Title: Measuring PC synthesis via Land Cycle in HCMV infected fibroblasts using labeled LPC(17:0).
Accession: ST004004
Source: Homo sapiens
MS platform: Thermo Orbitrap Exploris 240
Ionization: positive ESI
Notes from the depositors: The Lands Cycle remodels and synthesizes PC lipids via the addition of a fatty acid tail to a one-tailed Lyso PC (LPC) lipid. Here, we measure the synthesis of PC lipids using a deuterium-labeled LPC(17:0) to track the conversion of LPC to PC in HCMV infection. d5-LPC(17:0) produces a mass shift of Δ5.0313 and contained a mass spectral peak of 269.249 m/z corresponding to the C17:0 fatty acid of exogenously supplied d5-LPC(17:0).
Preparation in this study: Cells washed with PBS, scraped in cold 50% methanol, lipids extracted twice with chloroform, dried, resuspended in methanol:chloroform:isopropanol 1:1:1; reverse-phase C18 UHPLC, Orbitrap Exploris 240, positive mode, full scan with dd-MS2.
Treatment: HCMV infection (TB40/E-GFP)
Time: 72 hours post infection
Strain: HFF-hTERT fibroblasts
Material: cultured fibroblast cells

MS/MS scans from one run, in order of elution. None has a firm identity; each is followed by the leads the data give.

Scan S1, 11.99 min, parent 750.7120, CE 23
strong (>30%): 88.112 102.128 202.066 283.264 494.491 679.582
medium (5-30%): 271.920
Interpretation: Ion formula probably C51H92NO2+. Estimated probability 0.65.

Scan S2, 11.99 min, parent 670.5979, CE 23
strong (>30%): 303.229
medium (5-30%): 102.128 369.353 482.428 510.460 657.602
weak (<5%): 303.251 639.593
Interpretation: Composition C40H80NO6+; not identified further. This scan alone may not settle the call.

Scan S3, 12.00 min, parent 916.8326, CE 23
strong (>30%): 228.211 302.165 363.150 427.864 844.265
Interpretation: Ion formula probably C58H110NO6+. This scan alone may not settle the call.

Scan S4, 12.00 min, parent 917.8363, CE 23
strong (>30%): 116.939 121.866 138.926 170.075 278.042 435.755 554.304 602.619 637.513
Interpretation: Ion formula probably C58H110NO6+. The selected precursor is its M+1 isotope peak.

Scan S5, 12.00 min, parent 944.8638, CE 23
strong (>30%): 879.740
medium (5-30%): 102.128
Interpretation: Ion formula probably C60H114NO6+. Some main peaks are unassigned, so the spectrum may be mixed.

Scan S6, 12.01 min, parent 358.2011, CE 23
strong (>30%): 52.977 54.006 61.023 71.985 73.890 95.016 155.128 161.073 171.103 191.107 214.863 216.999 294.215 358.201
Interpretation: Ion formula probably C21H28NO4+. This scan alone may not settle the call.

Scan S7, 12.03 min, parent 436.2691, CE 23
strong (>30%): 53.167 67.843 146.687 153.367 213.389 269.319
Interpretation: Ion formula probably C24H38NO6+. This scan alone may not settle the call. Some main peaks are unassigned, so the spectrum may be mixed.

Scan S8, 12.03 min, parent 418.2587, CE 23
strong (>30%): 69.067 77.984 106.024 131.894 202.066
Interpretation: Ion formula probably C24H36NO5+. This ion alone may not settle the call. Some main peaks are unassigned, so the spectrum may be mixed.

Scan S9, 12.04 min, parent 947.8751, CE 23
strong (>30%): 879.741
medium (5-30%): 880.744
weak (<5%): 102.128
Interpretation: Ion formula probably C59H115N2O6+. This ion alone may not settle the call. Some main peaks are unassigned, so the spectrum may be mixed. The spectrum may be mixed.

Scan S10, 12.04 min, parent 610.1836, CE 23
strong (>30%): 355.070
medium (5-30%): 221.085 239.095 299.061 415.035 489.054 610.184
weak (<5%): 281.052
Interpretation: Reads as siloxane background ion. Estimated probability 0.95.

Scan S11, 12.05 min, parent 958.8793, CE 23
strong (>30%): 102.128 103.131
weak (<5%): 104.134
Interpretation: Ion formula probably C61H116NO6+. Estimated probability 0.74.

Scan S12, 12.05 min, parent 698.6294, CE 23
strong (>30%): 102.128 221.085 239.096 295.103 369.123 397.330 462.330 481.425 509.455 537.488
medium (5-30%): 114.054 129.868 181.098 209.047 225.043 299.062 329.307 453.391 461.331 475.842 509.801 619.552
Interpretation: Main product ions: 537.488 C34H65O4+, 481.425 C30H57O4+, 397.330 C24H45O4+. Composition C42H84NO6+; not identified further.

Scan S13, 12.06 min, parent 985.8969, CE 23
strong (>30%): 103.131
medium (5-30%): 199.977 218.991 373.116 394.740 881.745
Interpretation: Ion formula probably C63H118NO6+. The selected precursor is its M+1 isotope peak.

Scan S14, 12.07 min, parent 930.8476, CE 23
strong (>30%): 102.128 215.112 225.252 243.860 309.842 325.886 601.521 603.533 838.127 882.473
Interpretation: Ion formula probably C59H112NO6+.

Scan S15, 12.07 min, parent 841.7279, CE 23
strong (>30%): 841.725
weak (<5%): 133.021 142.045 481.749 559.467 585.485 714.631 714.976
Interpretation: Ion formula probably C54H97O6+.

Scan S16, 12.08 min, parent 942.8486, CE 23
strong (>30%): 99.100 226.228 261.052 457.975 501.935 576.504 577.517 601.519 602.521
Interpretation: Ion formula probably C60H112NO6+.

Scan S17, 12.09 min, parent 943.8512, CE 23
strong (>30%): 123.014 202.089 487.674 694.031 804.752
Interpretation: Ion formula probably C60H112NO6+. The selected precursor is its M+1 isotope peak.

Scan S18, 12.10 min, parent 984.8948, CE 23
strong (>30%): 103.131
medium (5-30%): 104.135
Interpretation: Ion formula probably C63H118NO6+. Some main peaks are unassigned, so the spectrum may be mixed.

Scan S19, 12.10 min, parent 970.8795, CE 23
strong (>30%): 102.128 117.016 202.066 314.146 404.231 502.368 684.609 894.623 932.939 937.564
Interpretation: Ion formula probably C62H116NO6+.

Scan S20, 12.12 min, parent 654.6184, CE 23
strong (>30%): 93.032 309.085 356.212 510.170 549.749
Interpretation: Ion formula probably C44H80NO2+. This ion alone may not settle the call. Some main peaks are unassigned, so the spectrum may be mixed.

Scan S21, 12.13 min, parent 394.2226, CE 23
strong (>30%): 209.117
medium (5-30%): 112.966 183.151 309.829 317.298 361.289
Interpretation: Ion formula probably C21H32NO6+. This scan alone may not settle the call.

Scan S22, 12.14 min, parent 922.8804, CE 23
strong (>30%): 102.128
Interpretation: Ion formula probably C58H116NO6+. Class: Glycerolipids. Estimated probability 0.74. The spectrum may be mixed.
